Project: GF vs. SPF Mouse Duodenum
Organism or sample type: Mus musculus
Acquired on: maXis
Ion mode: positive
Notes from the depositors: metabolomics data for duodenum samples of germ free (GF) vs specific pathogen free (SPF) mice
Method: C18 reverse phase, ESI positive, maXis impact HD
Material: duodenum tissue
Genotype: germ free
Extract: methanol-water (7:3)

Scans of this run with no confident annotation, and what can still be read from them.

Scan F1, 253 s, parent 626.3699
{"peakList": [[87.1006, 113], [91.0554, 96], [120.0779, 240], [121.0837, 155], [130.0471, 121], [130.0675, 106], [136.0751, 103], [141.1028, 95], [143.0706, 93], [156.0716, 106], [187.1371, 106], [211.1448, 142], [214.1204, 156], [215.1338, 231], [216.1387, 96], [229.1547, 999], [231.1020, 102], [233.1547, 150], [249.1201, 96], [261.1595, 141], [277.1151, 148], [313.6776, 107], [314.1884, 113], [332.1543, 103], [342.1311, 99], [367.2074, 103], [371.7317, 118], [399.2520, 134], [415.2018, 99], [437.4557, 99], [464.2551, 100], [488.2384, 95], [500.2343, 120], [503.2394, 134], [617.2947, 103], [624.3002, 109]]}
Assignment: Fragments with one fitting formula: 143.0706 C7H11O3+, 141.1028 C7H13N2O+. Formula: undetermined. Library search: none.

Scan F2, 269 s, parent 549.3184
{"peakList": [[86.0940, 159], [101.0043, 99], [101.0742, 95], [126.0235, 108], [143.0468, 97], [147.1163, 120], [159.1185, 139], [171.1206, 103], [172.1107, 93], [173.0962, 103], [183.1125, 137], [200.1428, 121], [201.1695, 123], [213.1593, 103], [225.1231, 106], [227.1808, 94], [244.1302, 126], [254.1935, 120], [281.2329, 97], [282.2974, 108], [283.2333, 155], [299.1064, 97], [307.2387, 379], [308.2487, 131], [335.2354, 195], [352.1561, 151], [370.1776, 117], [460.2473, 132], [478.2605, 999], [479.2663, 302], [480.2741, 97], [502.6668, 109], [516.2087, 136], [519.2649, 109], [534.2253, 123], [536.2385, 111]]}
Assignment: Tentative composition C26H49N2O8S+. This spectrum alone may not be enough to confirm it. Confidence 0.55.
Fragment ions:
- m/z 147.1163 C11H15+
- m/z 171.1206 C10H19S+
- m/z 173.0962 C12H13O+
- m/z 183.1125 C9H15N2O2+
- m/z 200.1428 C14H18N+
- m/z 213.1593 C11H21N2O2+
- m/z 225.1231 C11H17N2O3+
- m/z 254.1935 C15H28NS+
- m/z 307.2387 C18H31N2O2+
- m/z 308.2487 C23H32+•
- m/z 460.2473 C23H40O7S+•
- m/z 478.2605 C26H40NO5S+ loss of H9NO3

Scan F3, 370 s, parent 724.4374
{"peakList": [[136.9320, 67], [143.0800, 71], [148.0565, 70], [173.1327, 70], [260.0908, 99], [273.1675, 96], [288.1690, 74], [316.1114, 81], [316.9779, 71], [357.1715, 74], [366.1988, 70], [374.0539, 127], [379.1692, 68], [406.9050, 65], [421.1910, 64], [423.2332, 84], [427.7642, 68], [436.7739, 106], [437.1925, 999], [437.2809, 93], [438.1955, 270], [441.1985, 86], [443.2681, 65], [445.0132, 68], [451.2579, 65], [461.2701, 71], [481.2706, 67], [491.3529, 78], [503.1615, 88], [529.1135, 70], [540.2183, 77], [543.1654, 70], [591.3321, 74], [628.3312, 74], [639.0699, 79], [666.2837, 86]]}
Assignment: Fragments with one fitting formula: 173.1327 C13H17+. Formula: undetermined. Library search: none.

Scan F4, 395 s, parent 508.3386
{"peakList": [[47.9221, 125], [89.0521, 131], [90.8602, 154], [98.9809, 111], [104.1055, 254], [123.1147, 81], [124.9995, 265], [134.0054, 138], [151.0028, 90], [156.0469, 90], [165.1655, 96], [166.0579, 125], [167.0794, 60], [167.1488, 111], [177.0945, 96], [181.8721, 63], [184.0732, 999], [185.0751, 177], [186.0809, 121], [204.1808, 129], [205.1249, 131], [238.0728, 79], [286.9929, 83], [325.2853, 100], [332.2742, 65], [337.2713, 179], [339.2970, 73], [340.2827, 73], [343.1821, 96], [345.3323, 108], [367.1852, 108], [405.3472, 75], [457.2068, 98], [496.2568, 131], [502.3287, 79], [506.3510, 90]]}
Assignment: Probably LPC 17:1, C25H50NO7P, as [M+H]+.

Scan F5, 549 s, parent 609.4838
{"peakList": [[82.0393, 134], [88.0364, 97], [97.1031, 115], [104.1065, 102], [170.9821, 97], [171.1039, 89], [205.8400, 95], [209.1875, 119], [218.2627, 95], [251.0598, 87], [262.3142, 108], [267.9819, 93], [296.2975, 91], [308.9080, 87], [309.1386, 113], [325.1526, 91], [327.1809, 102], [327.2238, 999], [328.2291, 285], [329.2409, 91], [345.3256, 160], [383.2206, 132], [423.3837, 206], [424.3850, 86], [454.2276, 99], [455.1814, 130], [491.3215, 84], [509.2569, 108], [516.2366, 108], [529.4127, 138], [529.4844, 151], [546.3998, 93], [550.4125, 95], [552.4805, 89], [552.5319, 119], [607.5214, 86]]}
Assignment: Fragments with one fitting formula: 104.1065 C5H14NO+, 82.0393 C3H4N3+. Formula: undetermined. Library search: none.

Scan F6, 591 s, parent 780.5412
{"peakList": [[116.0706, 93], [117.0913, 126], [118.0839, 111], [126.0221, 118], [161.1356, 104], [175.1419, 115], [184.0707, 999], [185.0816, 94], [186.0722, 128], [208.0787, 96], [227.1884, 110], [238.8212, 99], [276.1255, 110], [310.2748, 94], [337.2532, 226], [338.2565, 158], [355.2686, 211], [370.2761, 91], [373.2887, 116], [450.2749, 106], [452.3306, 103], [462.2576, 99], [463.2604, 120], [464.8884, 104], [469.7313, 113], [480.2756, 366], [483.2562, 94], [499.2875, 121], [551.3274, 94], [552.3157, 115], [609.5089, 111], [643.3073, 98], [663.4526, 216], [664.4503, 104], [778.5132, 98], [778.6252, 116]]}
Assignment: Fragments with one fitting formula: 117.0913 C6H13O2+, 116.0706 C5H10NO2+. Formula: undetermined. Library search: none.

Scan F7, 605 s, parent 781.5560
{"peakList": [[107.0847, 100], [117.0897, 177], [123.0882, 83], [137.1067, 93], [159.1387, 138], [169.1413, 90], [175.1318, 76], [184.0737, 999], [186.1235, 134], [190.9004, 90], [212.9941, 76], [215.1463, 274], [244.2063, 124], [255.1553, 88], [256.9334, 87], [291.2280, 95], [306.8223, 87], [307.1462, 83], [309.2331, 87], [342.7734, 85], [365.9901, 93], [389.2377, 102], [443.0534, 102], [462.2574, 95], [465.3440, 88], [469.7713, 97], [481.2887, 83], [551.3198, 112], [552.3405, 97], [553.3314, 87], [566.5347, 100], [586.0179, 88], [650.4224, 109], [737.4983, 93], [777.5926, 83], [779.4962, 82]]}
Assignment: Fragments with one fitting formula: 159.1387 C9H19O2+, 137.1067 C8H13N2+. Formula: undetermined. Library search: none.

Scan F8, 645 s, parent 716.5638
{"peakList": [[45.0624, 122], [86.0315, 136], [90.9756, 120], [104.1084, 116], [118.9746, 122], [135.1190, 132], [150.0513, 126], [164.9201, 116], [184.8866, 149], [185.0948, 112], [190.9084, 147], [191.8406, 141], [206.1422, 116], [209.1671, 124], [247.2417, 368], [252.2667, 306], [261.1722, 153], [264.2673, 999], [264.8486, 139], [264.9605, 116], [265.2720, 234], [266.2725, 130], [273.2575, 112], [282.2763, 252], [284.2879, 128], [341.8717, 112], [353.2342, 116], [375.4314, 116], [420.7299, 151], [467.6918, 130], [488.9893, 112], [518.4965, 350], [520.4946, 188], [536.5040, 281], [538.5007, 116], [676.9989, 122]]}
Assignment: Composition C40H78NO9+; not identified further. This scan alone may not settle the call. Much of the strong signal is not assigned to this ion.

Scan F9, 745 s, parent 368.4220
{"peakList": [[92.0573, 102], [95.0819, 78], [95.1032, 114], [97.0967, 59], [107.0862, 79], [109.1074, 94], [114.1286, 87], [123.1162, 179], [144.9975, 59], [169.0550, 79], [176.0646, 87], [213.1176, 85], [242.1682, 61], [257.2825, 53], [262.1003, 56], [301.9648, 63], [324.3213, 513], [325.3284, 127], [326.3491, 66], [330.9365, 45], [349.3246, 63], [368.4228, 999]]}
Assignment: Fragments with one fitting formula: 123.1162 C9H15+, 107.0862 C8H11+. Formula: undetermined. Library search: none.
